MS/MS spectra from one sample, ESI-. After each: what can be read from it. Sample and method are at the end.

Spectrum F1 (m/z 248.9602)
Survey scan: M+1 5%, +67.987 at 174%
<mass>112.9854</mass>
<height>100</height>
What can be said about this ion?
Reads as inorganic or metal-containing ion. Confidence 0.65. Retention time: 785 s. Energy setting: 30.

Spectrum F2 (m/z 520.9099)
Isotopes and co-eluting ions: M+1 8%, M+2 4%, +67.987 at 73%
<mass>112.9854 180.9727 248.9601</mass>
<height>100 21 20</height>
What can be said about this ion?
Reads as inorganic or metal-containing ion. Confidence 0.80. Retention time: 785 s. Energy setting: 30.

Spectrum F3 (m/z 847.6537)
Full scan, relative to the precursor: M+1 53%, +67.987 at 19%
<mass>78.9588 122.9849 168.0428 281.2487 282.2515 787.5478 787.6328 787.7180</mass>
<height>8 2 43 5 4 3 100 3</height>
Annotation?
Likely the lipid SM 40:1;O3 (C45H91N2O7P, [M+HCOO]-). Confidence 0.78. Retention time: 785 s. Energy setting: 30.
Peak formulas, by exact mass: 78.9588: O3P-; 168.0428: C4H11NO4P-; 281.2487: C18H33O2-; 787.6328: C44H88N2O7P- loss of C2H4O2

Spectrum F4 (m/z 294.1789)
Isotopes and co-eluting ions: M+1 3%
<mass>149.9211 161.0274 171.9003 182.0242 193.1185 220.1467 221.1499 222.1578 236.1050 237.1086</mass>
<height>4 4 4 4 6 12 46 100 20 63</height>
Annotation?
Ion formula C17H25O4-; adduct and structure open. What was isolated is the M+1 isotope of that ion. Retention time: 787 s. Energy setting: 30.

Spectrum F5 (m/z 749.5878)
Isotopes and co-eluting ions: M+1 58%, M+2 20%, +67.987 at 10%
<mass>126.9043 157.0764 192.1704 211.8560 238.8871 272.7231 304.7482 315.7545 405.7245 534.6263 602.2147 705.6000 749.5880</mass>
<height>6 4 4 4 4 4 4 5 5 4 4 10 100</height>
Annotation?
Ion formula probably C52H77O3-. This scan alone may not settle the call. Retention time: 787 s. Energy setting: 30.

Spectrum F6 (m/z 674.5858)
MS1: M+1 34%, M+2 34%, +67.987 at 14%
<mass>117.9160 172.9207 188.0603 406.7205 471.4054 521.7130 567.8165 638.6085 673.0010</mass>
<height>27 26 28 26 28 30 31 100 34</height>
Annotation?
A weak lead: Cer 40:0;O3, C40H81NO4, [M+Cl]-. Much of the strong signal is not assigned to this ion. Retention time: 787 s. Energy setting: 30.

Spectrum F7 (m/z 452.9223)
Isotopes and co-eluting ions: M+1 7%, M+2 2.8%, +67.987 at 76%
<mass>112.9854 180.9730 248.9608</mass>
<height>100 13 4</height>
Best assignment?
Likely salt cluster ion: C7H7O14Na6-. Confidence 0.96. Retention time: 788 s. Energy setting: 30.

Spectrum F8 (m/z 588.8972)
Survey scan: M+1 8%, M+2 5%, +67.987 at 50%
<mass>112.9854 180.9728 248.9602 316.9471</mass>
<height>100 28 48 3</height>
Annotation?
Reads as inorganic or metal-containing ion. Confidence 0.80. Retention time: 788 s. Energy setting: 30.

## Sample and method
Species: Helicoverpa armigera
Acquired on: Thermo Fusion Tribrid Orbitrap
Time: early response (0.5-6 h)
Treatment: artificial diet (control)
Method: negative mode
Material: whole larvae
Medium: artificial diet
Sample metadata: chromatography: Reversed phase; ACQUITY UPLC HSS T3 (100 x 2.1mm,1.8um)
Project: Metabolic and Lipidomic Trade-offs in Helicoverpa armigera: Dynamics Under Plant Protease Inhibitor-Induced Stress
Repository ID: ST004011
